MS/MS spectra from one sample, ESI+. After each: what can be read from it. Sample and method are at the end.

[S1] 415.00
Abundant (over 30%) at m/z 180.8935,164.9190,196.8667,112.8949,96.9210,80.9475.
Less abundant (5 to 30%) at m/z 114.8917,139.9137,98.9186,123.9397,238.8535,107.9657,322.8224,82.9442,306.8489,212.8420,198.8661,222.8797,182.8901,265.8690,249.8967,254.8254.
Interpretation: Likely inorganic or metal-containing ion. RT = 0.7 min

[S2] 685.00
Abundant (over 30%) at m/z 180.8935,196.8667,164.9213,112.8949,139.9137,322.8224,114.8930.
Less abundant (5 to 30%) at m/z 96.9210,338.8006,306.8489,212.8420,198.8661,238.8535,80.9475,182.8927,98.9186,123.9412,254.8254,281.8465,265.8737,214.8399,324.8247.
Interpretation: Likely inorganic or metal-containing ion. RT = 0.7 min

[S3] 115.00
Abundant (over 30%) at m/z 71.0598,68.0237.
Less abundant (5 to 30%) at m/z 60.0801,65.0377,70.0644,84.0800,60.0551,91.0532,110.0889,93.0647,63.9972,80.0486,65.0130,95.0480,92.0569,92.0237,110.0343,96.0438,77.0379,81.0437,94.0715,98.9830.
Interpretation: Likely inorganic or metal-containing ion. This scan alone may not settle the call. RT = 0.8 min

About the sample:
Source given for the study: Water
Sample: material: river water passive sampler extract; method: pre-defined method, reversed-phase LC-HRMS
